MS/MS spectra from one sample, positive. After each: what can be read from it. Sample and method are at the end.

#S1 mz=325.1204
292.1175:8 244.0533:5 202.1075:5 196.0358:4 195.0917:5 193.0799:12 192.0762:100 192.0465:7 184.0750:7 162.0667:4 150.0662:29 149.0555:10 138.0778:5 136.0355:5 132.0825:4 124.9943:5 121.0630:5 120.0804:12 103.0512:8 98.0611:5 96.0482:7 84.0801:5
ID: By mass alone: 120.0804 C8H10N+, 98.0611 C5H8NO+, 84.0801 C5H10N+. Formula: undetermined. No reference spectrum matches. Eluted at 0.7 min.

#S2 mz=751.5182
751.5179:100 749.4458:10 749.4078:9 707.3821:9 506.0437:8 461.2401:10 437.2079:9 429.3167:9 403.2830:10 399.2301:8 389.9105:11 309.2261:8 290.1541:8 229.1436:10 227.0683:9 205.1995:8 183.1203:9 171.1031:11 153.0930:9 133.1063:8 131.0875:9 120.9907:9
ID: Ion formula probably C37H76NaO13+. This ion alone may not settle the call. Eluted at 6.5 min.

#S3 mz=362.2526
309.2060:10[C18H29O4+ (2 H2O + NH3 lost)] 298.0331:8 181.0488:27[C9H9O4+] 172.9758:8 163.0365:8 159.0788:10 157.1007:11[C12H13+] 151.1123:10[C10H15O+] 150.0629:10 149.0971:18[C10H13O+] 148.0979:9 147.0793:21 147.0480:8 139.1116:8[C9H15O+] 138.0626:13 137.0603:100[C8H9O2+] 135.0794:8 125.0919:13 123.0828:9 117.0734:8 105.0669:15 99.0447:11[C5H7O2+]
ID: Ion formula probably C18H36NO6+. This ion alone may not settle the call. Eluted at 3.3 min.

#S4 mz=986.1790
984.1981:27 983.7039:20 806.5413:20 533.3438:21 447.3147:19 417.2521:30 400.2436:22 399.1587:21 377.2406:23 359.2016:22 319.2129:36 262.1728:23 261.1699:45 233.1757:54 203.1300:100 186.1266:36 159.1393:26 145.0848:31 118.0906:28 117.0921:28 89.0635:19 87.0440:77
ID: By mass alone: 117.0921 C6H13O2+, 87.0440 C4H7O2+. Formula: undetermined. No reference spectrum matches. Eluted at 9.6 min.

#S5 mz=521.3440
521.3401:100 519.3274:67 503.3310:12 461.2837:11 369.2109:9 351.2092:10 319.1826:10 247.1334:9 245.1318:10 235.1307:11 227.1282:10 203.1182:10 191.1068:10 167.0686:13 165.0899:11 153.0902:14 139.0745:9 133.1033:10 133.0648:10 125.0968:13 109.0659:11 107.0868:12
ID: By mass alone: 125.0968 C8H13O+, 109.0659 C7H9O+. Formula: undetermined. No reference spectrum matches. Eluted at 4.6 min.

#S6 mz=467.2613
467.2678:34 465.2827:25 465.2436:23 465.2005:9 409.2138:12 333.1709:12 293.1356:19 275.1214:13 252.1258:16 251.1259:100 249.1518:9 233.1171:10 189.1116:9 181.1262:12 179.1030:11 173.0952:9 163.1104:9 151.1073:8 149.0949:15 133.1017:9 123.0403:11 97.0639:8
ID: By mass alone: 151.1073 C5H15N2O3+, 133.1017 C10H13+. Formula: undetermined. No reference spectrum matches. Eluted at 4.0 min.

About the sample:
Species: Homo sapiens
Mass spectrometer: maXis
Preparation in this study: Skin sampled with 50% ethanol-soaked cotton swabs, extracted with 100% methanol, internal standards sulfamethizole and sulfachloropyridazine; reverse-phase C18 LC-MS, ESI positive, maXis Impact HD.
Material: face skin swab
Method: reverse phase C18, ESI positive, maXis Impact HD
Time: clinic visit
Side: Left
Treatment: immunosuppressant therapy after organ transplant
Clinical group: transplant recipients, chronic illness
Extract: methanol 100%
Title: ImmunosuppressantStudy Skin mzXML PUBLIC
